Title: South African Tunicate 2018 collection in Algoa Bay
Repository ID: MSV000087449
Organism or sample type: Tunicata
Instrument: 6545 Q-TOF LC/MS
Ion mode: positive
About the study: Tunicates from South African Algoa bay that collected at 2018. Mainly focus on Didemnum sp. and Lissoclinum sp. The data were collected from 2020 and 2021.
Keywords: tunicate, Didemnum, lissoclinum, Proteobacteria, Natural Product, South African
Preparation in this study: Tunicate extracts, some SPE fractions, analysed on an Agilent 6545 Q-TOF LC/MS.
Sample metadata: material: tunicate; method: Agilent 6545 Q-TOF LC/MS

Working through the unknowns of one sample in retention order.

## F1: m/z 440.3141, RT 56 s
ABUNDANT [> 25 %]: 86.0963 [C5H12N+], 104.1064 [C5H14NO+], 124.9999 [C2H6O4P+]. LESS ABUNDANT [5–25 %]: 60.0805 [C3H10N+], 69.0697 [C5H9+], 73.0273, 79.0546 [C6H7+], 85.0280 [C4H5O2+], 87.0984, 91.0543 [C7H7+], 97.0657 [C6H9O+], 105.1104, 119.0853 [C9H11+], 123.0398, 133.1009 [C10H13+], 149.0958 [C10H13O+], 159.1135, 172.1075, 183.1160 [C14H15+], 184.0718, 209.1325 [C16H17+], 312.1987.
Call: Ion C21H47NO6P+, likely [M+H]+ of C21H46NO6P; structure open.

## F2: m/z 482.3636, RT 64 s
ABUNDANT [> 25 %]: 184.0729 [C5H15NO4P+], 482.3614 [C24H53NO6P+ precursor]. LESS ABUNDANT [5–25 %]: 104.1067 [C5H14NO+], 185.0774. LOW ABUNDANCE [≤ 5 %]: 60.0809 [C3H10N+], 86.0965 [C5H12N+], 124.9991 [C2H6O4P+].
Call: Likely the lipid LPC O-16:0 (C24H52NO6P, [M+H]+).

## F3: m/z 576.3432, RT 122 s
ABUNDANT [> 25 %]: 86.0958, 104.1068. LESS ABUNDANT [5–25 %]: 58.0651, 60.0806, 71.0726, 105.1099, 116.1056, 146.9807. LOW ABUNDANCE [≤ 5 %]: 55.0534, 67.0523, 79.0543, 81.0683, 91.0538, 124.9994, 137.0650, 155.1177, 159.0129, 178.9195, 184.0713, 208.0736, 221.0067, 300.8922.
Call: Low-mass fragments fit 104.1068 C5H14NO+, 86.0958 C5H12N+, 60.0806 C3H10N+, 58.0651 C3H8N+. Commonly read as 104.1068 (choline), though other structures fit. No confident formula. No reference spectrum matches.

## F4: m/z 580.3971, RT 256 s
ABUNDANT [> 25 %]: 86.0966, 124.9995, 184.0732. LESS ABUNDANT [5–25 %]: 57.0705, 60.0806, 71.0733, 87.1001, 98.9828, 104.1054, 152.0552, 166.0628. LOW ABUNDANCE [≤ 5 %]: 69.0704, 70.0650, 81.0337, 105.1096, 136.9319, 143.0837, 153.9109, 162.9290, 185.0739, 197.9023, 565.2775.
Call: Tentative formulas, best first: C29H59NO8P+ (66% of fragment height). The first would be C29H58NO8P as [M+H]+. Assuming C29H59NO8P+: main product ions: 184.0732 C5H15NO4P+, 166.0628 C5H13NO3P+, 152.0552 C4H10NO5+, 124.9995 C2H6O4P+, 86.0966 C5H12N+, 70.0650 C4H8N+, 69.0704 C5H9+, 60.0806 C3H10N+, 57.0705 C4H9+. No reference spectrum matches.

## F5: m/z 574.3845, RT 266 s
ABUNDANT [> 25 %]: 146.9808 [C2H5NaO4P+], 515.3104 [C25H49NaO7P+ (C3H9N lost)], 516.3150, 574.3849 [C28H58NNaO7P+ precursor]. LESS ABUNDANT [5–25 %]: 57.0705 [C4H9+], 60.0812 [C3H10N+], 71.0842, 86.0961 [C5H12N+], 104.1064 [C5H14NO+], 105.1101, 111.1043, 123.1157, 133.0847, 152.1453, 184.0727, 185.0760, 209.0807 [C11H13O4+], 228.1097, 236.2438, 369.3378 [C23H45O3+], 370.3353, 517.3130.
Call: Ion C28H58NNaO7P+, likely [M+Na]+ of C28H58NO7P; structure open.

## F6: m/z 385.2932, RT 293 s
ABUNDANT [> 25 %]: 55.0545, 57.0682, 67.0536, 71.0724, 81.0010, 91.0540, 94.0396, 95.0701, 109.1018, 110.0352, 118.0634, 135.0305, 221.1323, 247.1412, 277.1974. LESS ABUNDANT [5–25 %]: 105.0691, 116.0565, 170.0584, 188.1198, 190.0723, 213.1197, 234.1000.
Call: Best ion formula, uncertain: C20H42NaO5+. Another ion of the same compound would help confirm this.

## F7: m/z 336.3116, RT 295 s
ABUNDANT [> 25 %]: 55.0180 [C3H3O+], 55.0546 [C4H7+], 57.0702 [C4H9+], 67.0549 [C5H7+], 71.0863 [C5H11+], 79.0542 [C6H7+], 81.0678. LESS ABUNDANT [5–25 %]: 83.0613, 91.0548 [C7H7+], 93.0695 [C7H9+], 104.0614, 123.0799 [C8H11O+], 145.9663, 148.0654, 160.0625. LOW ABUNDANCE [≤ 5 %]: 131.0868.
Call: [M+NH4]+ of C18H38O4; a weak lead is Triethylene Glycol Monododecyl Ether, CCCCCCCCCCCCOCCOCCOCCO or something close to it. This scan alone may not settle the call.
Candidates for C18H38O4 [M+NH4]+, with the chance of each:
Triethylene Glycol Monododecyl Ether, CCCCCCCCCCCCOCCOCCOCCO (68%)
2-[2-[2-(10-methylundecoxy)ethoxy]ethoxy]ethanol, CC(C)CCCCCCCCCOCCOCCOCCO (3%)
something else (29%)

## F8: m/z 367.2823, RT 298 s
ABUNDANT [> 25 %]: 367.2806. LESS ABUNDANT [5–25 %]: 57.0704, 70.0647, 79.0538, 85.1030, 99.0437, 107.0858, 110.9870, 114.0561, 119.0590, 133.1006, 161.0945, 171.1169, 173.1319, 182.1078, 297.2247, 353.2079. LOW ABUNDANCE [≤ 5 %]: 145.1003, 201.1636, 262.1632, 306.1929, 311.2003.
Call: Low-mass fragments fit 145.1003 C11H13+, 133.1006 C10H13+, 107.0858 C8H11+, 79.0538 C6H7+, 70.0647 C4H8N+, 57.0704 C4H9+. Commonly read as 70.0647 (proline immonium), though other structures fit. No confident formula. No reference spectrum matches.

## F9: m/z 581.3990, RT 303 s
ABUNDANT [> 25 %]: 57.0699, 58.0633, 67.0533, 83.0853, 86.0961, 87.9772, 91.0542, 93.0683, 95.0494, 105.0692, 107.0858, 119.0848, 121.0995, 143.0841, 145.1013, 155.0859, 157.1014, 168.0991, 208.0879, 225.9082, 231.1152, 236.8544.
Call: Low-mass fragments fit 157.1014 C12H13+, 155.0859 C12H11+, 145.1013 C11H13+, 119.0848 C9H11+, 107.0858 C8H11+, 105.0692 C8H9+, 95.0494 C6H7O+, 91.0542 C7H7+, 86.0961 C5H12N+, 83.0853 C6H11+, 67.0533 C5H7+, 57.0699 C4H9+. Commonly read as 91.0542 (benzyl or tropylium), 86.0961 (leucine or isoleucine immonium), though other structures fit. No confident formula. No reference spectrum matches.

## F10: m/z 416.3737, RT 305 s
ABUNDANT [> 25 %]: 58.0652 [C3H8N+], 148.0963 [C6H14NO3+]. LESS ABUNDANT [5–25 %]: 69.0704 [C5H9+], 104.0702 [C4H10NO2+], 149.1016. LOW ABUNDANCE [≤ 5 %]: 55.0535, 57.0333, 72.0894, 81.0695, 85.1002, 90.9743, 91.0551, 95.0488, 109.0634, 119.0841, 120.0869, 129.0654, 143.1051, 168.0933, 266.2462, 315.0819, 335.1918.
Call: Best ion formula, uncertain: C24H50NO4+.
Candidates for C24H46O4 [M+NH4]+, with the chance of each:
Dilauroyl peroxide, CCCCCCCCCCCC(=O)OOC(=O)CCCCCCCCCCC (30%)
something else (70%)

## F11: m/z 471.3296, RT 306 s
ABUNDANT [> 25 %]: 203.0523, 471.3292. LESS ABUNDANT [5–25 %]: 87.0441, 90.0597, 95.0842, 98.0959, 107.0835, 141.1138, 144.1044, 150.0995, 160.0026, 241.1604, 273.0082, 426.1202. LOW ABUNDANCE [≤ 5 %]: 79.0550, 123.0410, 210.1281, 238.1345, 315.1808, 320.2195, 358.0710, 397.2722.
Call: Best ion formula, uncertain: C24H48NaO7+.

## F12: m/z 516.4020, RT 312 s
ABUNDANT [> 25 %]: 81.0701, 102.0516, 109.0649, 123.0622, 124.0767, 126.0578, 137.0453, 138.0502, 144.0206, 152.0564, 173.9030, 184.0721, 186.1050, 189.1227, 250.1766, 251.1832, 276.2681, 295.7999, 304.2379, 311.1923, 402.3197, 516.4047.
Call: Low-mass fragments fit 109.0649 C7H9O+, 81.0701 C6H9+. No confident formula. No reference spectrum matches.

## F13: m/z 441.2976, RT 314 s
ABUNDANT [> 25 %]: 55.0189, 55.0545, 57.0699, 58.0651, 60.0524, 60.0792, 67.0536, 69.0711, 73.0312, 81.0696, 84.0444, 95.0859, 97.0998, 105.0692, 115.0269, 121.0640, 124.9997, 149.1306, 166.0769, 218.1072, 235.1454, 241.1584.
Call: Low-mass fragments fit 105.0692 C8H9+, 95.0859 C7H11+, 84.0444 C4H6NO+, 81.0696 C6H9+, 67.0536 C5H7+, 58.0651 C3H8N+, 57.0699 C4H9+, 55.0545 C4H7+. Commonly read as 84.0444 (glutamate or glutamine fragment), though other structures fit. No confident formula. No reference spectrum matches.

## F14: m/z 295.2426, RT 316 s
ABUNDANT [> 25 %]: 55.0542 [C4H7+], 67.0541 [C5H7+], 69.0692 [C5H9+], 77.0388 [C6H5+], 79.0537 [C6H7+], 81.0687, 91.0534 [C7H7+], 93.0691 [C7H9+], 117.0690 [C9H9+], 129.0692 [C10H9+], 131.0849 [C10H11+], 142.0762, 143.0846 [C11H11+], 145.1013 [C11H13+], 157.1013 [C12H13+]. LESS ABUNDANT [5–25 %]: 119.0847 [C9H11+], 128.0608, 133.1003 [C10H13+], 141.0690 [C11H9+], 155.0844, 159.1177, 171.1157 [C13H15+].
Call: Best ion formula, uncertain: C22H31+.

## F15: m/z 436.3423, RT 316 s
ABUNDANT [> 25 %]: 55.0544 [C4H7+], 57.0336 [C3H5O+], 67.0540 [C5H7+], 79.0535 [C6H7+], 81.0693 [C6H9+], 91.0539 [C7H7+], 93.0699 [C7H9+], 95.0843, 105.0700 [C8H9+], 107.0846 [C8H11+], 117.0549 [C5H9O3+], 117.0690 [C9H9+], 119.0849 [C9H11+], 129.0693 [C10H9+], 131.0853 [C10H11+], 133.1002 [C10H13+], 143.0851 [C11H11+], 145.1013 [C11H13+], 147.1163 [C11H15+], 157.1008 [C12H13+], 159.1171 [C12H15+], 161.1308.
Call: Tentatively the lipid MG 23:5 (C26H42O4, [M+NH4]+).

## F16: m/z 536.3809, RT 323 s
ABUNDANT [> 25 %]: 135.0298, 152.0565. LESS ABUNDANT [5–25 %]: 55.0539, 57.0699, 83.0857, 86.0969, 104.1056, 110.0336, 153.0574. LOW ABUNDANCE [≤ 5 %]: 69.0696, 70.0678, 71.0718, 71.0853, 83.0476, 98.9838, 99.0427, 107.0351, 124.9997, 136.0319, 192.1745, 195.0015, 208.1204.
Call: Low-mass fragments fit 86.0969 C5H12N+, 83.0857 C6H11+, 57.0699 C4H9+, 55.0539 C4H7+. No confident formula. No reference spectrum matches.

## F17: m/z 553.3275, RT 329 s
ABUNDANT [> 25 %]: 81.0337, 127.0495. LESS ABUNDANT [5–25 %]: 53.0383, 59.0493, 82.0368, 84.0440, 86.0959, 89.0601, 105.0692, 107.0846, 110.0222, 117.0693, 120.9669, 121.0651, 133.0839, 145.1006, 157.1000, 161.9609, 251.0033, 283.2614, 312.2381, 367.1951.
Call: Low-mass fragments fit 145.1006 C11H13+, 127.0495 C5H7N2O2+, 121.0651 C8H9O+, 117.0693 C9H9+, 107.0846 C8H11+, 105.0692 C8H9+, 89.0601 C4H9O2+, 86.0959 C5H12N+, 84.0440 C4H6NO+, 81.0337 C5H5O+, 59.0493 C3H7O+, 53.0383 C4H5+. No confident formula. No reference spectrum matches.

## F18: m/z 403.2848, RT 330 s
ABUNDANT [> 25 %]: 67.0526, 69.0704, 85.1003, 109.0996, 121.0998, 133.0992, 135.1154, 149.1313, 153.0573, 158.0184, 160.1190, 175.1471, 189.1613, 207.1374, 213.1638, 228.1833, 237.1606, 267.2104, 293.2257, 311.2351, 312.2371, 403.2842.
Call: Best ion formula, uncertain: C25H39O4+.

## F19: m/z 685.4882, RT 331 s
ABUNDANT [> 25 %]: 502.4202 [C30H57NNaO3+], 626.4155 [C32H62NNaO7P+ (C3H9N lost)], 627.4172, 685.4872 [C35H71N2NaO7P+ precursor]. LESS ABUNDANT [5–25 %]: 86.0957 [C5H12N+], 101.0719, 109.0657 [C7H9O+], 177.1130, 184.0723, 208.1315 [C10H19NNaO2+], 255.2283, 331.1714, 503.4283, 627.3616, 628.4234, 671.4895. LOW ABUNDANCE [≤ 5 %]: 150.0652, 325.1629, 343.1766, 421.7535, 435.1771, 641.2329.
Call: Likely the lipid SM 30:1;O3 (C35H71N2O7P, [M+Na]+).

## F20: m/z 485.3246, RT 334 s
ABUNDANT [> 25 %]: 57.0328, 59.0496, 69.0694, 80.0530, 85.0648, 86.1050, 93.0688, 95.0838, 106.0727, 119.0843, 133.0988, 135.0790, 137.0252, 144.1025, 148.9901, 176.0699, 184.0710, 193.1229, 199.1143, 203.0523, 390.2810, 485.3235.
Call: Low-mass fragments fit 144.1025 C7H14NO2+, 85.0648 C5H9O+, 69.0694 C5H9+, 59.0496 C3H7O+, 57.0328 C3H5O+. No confident formula. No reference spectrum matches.

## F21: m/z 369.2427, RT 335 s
ABUNDANT [> 25 %]: 135.0796 [C9H11O+], 191.1065 [C12H15O2+], 191.1431 [C13H19O+]. LESS ABUNDANT [5–25 %]: 56.0497, 57.0699 [C4H9+], 81.0697 [C6H9+], 89.0589, 93.0687, 99.0440 [C5H7O2+], 102.0543, 125.1321 [C9H17+], 136.0829, 149.0952 [C10H13O+], 175.0763, 176.0454, 176.0769, 192.1115, 192.1442, 221.1318 [C17H17+], 313.1794 [C20H25O3+ (C4H8 lost)], 314.1820. LOW ABUNDANCE [≤ 5 %]: 105.0692 [C8H9+].
Call: Ion C24H33O3+, likely [M+H]+ of C24H32O3; structure open.

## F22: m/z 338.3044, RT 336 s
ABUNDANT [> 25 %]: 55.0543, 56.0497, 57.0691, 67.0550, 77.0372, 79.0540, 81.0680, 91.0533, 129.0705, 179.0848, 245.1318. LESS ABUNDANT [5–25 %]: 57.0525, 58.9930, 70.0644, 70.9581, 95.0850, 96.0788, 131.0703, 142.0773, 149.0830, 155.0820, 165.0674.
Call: Low-mass fragments fit 131.0703 C6H11O3+, 129.0705 C10H9+, 95.0850 C7H11+, 91.0533 C7H7+, 79.0540 C6H7+, 70.0644 C4H8N+, 67.0550 C5H7+, 57.0691 C4H9+, 56.0497 C3H6N+, 55.0543 C4H7+. Commonly read as 91.0533 (benzyl or tropylium), 70.0644 (proline immonium), though other structures fit. Tentative formulas, best first: C21H40NO2+ (64% of fragment height). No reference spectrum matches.
